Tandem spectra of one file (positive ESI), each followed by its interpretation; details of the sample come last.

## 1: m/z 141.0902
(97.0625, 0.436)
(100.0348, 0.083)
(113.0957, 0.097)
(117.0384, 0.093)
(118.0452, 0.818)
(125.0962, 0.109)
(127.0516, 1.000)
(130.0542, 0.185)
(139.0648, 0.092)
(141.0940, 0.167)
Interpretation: Composition C8H13O2+; not identified further. A better scan would help confirm this. Much of the strong signal is not assigned to this ion. RT 62 s.

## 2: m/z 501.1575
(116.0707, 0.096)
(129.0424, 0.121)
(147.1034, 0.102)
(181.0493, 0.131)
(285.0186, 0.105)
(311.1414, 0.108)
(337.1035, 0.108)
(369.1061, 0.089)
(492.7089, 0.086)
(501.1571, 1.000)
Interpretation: Best ion formula, uncertain: C20H30NaO13+. A better scan would help confirm this. RT 113 s.

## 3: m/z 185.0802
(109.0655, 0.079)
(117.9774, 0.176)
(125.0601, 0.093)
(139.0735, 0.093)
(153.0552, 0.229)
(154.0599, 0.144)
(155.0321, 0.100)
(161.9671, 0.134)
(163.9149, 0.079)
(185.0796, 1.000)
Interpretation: Best ion formula, uncertain: C9H13O4+. RT 105 s.

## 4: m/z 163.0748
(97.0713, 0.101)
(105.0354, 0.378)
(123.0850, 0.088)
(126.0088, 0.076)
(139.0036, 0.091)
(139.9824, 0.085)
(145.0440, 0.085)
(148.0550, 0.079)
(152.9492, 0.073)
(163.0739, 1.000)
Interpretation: Composition C10H11O2+; not identified further. A better scan would help confirm this. RT 86 s.

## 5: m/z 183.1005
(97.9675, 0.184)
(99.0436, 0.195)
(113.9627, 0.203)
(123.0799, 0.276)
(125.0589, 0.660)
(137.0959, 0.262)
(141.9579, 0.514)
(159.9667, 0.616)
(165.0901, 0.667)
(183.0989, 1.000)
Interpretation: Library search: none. No confident formula. Precursor loses H2O to 165.0901, CH2O2 to 137.0959, C2H4O2 to 123.0799. RT 94 s.

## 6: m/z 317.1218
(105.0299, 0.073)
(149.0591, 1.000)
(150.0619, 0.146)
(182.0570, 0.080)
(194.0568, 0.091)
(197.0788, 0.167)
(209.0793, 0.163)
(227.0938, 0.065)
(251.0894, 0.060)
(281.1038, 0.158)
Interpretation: C14H21O8+; most likely C14H20O8 as [M+H]+. No structure assigned. A better scan would help confirm this. Confidence 0.83. RT 125 s.
Peak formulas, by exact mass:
- 149.0591 C9H9O2+
- 209.0793 C11H13O4+

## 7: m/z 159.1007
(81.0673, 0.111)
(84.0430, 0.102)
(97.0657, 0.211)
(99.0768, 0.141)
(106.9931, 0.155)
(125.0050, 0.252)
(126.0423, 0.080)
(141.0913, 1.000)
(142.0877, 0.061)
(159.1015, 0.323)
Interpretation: C8H15O3+; most likely C8H14O3 as [M+H]+. No structure assigned. A better scan would help confirm this. Confidence 0.87. RT 71 s.
Peak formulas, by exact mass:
- 141.0913 C8H13O2+ (H2O lost)
- 159.1015 precursor

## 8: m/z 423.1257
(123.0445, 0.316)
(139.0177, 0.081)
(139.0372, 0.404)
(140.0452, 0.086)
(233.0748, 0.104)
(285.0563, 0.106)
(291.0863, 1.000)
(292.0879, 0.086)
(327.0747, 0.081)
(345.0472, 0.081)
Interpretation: Best ion formula, uncertain: C18H24NaO10+. Confidence 0.63. RT 43 s.
Peak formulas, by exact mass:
- 123.0445 C7H7O2+
- 139.0372 C5H8NaO3+
- 285.0563 C10H14NaO8+
- 291.0863 C15H15O6+

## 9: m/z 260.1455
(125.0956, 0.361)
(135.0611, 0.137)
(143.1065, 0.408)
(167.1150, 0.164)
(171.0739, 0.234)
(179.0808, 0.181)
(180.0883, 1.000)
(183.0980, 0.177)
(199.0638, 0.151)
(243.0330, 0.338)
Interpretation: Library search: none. No confident formula. RT 56 s.

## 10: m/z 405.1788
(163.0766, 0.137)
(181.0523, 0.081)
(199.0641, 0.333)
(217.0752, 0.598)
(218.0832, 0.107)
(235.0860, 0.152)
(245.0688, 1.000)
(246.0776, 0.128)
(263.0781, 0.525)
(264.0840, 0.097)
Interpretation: Best ion formula, uncertain: C24H25N2O4+. A better scan would help confirm this. Confidence 0.68. RT 57 s.
Peak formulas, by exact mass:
- 217.0752 C15H9N2+
- 218.0832 C15H10N2+•
- 235.0860 C15H11N2O+
- 245.0688 C13H11NO4+•
- 246.0776 C16H10N2O+•

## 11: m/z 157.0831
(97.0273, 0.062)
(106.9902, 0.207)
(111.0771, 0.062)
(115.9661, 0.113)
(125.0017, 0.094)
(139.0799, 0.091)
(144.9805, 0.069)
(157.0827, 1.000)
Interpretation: Best ion formula, uncertain: C6H14NaO3+. The call may need more than this one scan. RT 34 s.

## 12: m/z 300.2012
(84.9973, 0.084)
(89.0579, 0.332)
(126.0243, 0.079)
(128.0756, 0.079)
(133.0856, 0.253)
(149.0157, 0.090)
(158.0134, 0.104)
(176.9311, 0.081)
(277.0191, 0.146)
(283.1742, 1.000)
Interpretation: Best ion formula, uncertain: C12H30NO7+. Confidence 0.69. RT 111 s.
Candidates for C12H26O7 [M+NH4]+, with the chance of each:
- 30% Hexaethylene glycol, OCCOCCOCCOCCOCCOCCO
- 70% something else
Peak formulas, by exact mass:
- 133.0856 C6H13O3+
- 283.1742 C12H27O7+ (NH3 lost)

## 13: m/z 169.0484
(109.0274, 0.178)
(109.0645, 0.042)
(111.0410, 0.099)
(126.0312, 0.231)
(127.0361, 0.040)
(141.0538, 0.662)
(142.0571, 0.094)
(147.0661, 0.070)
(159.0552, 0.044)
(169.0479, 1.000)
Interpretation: [M+H]+ of C8H8O4; best candidate, uncertain: 2,6-Dimethoxyquinone, COC1=CC(=O)C=C(OC)C1=O. Class: Organooxygen compounds. A better scan would help confirm this. Confidence 0.67. RT 104 s.
Candidates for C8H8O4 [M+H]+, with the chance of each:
- 67% 2,6-Dimethoxyquinone, COC1=CC(=O)C=C(OC)C1=O
- 7% 2,5-Dimethoxy-1,4-benzoquinone, COC1=CC(=O)C(OC)=CC1=O
- 3% 3,5-dimethoxycyclohexa-3,5-diene-1,2-dione, COC1=CC(=O)C(=O)C(OC)=C1
- 3% 4,5-dimethoxycyclohexa-3,5-diene-1,2-dione, COC1=CC(=O)C(=O)C=C1OC
- 20% something else
Peak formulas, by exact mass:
- 109.0274 C6H5O2+ (C2H4O2 lost)
- 126.0312 C6H6O3+•
- 141.0538 C7H9O3+ (CO lost)
- 169.0479 precursor

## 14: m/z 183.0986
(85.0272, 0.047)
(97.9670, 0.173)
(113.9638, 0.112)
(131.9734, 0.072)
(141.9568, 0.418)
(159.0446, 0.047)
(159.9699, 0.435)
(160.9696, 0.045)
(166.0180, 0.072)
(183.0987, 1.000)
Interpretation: Reads as inorganic or metal-containing ion. Confidence 0.80. RT 48 s.

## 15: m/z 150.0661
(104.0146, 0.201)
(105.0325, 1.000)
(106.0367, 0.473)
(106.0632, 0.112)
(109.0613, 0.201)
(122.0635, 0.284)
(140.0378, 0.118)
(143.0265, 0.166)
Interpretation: C7H8N3O+; most likely C7H7N3O as [M+H]+. No structure assigned. RT 106 s.

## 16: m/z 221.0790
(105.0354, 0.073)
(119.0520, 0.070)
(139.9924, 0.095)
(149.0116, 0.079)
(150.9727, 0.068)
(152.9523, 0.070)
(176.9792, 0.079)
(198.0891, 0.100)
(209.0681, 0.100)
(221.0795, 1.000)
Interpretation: Best ion formula, uncertain: C10H14NaO4+. A better scan would help confirm this. RT 120 s.

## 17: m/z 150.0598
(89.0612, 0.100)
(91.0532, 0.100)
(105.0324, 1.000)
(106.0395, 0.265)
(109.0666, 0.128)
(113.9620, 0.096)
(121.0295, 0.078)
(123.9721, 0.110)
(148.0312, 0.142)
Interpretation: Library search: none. No confident formula. RT 74 s.

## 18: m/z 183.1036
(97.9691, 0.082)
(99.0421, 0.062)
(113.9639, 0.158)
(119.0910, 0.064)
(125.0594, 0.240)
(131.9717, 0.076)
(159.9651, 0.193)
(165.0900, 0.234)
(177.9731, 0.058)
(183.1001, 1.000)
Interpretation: Best ion formula, uncertain: C10H15O3+. RT 92 s.

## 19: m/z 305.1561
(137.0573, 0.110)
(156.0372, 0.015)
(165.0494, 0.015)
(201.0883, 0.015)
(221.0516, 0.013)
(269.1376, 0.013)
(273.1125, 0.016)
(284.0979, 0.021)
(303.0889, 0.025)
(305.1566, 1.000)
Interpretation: Best ion formula, uncertain: C12H26NaO7+. This ion alone may not settle the call. RT 111 s.

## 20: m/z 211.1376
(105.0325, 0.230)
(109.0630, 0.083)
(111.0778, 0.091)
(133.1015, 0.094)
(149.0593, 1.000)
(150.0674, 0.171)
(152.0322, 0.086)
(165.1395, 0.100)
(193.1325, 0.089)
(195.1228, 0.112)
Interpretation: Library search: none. No confident formula. RT 114 s.

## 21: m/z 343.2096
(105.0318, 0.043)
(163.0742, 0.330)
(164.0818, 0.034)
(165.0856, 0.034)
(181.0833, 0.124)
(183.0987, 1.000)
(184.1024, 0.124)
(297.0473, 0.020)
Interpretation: Composition C16H32NaO6+; not identified further. A better scan would help confirm this. Confidence 0.95. RT 56 s.
Peak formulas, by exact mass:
- 163.0742 C10H11O2+
- 181.0833 C8H14NaO3+
- 183.0987 C8H16NaO3+

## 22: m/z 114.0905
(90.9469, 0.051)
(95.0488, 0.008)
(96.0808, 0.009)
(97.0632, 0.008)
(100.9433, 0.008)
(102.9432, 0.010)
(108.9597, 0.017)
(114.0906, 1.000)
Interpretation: Reads as inorganic or metal-containing ion. Confidence 0.80. RT 57 s.

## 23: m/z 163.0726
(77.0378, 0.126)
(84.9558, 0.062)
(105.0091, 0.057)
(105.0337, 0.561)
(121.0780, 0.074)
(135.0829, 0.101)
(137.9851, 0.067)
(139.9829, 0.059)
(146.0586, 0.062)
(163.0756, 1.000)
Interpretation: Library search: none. No confident formula. RT 33 s.

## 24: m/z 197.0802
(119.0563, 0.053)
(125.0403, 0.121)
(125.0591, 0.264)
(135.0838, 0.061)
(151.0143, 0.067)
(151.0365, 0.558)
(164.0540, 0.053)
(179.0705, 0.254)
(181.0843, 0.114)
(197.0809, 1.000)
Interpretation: Composition C10H13O4+; not identified further. A better scan would help confirm this. RT 119 s.

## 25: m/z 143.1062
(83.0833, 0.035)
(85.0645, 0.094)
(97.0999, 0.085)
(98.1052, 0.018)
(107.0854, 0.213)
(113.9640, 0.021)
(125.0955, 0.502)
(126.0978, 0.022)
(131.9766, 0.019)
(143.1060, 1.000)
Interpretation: C8H15O2+; most likely C8H14O2 as [M+H]+. No structure assigned. A better scan would help confirm this. Confidence 0.74. RT 52 s.
Peak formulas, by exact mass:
- 85.0645 C5H9O+ (C3H6O lost)
- 107.0854 C8H11+ (2 H2O lost)
- 125.0955 C8H13O+ (H2O lost)
- 143.1060 precursor

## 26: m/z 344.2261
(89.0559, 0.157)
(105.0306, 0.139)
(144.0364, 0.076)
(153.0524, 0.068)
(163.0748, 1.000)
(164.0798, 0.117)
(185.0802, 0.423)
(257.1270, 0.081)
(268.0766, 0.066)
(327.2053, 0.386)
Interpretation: [M+NH4]+ of C14H30O8; best candidate, uncertain: heptaethylene glycol, OCCOCCOCCOCCOCCOCCOCCO. A better scan would help confirm this. Confidence 0.51. RT 123 s.
Candidates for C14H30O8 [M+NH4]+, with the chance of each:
- 51% heptaethylene glycol, OCCOCCOCCOCCOCCOCCOCCO
- 49% something else
Peak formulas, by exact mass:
- 163.0748 C10H11O2+
- 185.0802 C9H13O4+

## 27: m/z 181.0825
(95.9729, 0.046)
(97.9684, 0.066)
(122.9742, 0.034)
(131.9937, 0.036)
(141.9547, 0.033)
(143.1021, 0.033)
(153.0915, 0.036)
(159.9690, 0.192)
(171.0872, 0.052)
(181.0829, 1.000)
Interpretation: Reads as inorganic or metal-containing ion. A better scan would help confirm this. Confidence 0.68. RT 64 s.

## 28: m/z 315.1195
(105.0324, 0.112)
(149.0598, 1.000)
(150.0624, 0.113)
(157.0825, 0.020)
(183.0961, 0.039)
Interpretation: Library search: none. No confident formula. RT 53 s.

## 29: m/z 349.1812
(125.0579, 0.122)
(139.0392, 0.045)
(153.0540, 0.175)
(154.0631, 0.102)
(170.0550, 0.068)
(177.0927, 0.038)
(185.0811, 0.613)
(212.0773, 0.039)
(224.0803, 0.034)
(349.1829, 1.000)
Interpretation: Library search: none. No confident formula. Low-mass fragments fit 170.0550 C6H8N3O3+, 139.0392 C7H7O3+. RT 124 s.

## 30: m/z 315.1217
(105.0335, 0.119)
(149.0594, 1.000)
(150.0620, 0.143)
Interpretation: Likely Diethylene glycol dibenzoate, O=C(OCCOCCOC(=O)c1ccccc1)c1ccccc1 (C18H18O5, [M+H]+). A better scan would help confirm this. Confidence 0.82. RT 88 s.
Candidates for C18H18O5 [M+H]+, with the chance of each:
- 82% Diethylene glycol dibenzoate, O=C(OCCOCCOC(=O)c1ccccc1)c1ccccc1
- 18% something else
Peak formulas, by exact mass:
- 105.0335 C7H5O+ benzoyl
- 149.0594 C9H9O2+ (piece *CCOC(=O)c1ccccc1)

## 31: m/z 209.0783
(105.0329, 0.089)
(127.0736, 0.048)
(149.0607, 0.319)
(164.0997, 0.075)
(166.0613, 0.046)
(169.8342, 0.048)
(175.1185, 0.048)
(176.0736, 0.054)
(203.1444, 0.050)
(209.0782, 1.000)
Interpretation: Best ion formula, uncertain: C9H14NaO4+. A better scan would help confirm this. RT 117 s.

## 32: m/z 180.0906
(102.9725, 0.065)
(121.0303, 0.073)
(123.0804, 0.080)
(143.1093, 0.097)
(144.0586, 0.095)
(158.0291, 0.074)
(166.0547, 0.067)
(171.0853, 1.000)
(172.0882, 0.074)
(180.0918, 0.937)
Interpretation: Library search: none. No confident formula. Low-mass fragments fit 123.0804 C8H11O+. RT 55 s.

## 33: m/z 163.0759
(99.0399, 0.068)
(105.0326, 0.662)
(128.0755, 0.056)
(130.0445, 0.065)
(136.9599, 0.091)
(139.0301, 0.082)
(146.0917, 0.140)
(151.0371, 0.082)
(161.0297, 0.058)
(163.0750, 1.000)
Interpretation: Composition C10H11O2+; not identified further. A better scan would help confirm this. Confidence 0.95. RT 33 s.
Candidates, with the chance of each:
- 34% Allyl benzoate, C=CCOC(=O)c1ccccc1 as [M+H]+
- 10% Benzoylacetone, CC(=O)CC(=O)c1ccccc1 as [M+H]+
- 5% 3-hydroxypropyl benzoate, O=C(OCCCO)c1ccccc1 as [M+H-H2O]+
- 51% something else
Peak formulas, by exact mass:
- 105.0326 C7H5O+ (C3H6O lost)
- 163.0750 precursor

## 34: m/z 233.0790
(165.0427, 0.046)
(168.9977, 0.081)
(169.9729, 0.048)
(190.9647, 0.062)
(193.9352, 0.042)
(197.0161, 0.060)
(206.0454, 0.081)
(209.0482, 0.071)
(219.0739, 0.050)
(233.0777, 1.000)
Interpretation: Best ion formula, uncertain: C11H14NaO4+. A better scan would help confirm this. RT 74 s.

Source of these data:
Organism or sample type: Homo sapiens
Mass spectrometer: maXis
Preparation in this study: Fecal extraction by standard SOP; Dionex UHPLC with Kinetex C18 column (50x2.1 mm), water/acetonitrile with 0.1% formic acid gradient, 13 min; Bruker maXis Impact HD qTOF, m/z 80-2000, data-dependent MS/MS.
Sample: material: feces
Data set: Danone fermentation study
Accession: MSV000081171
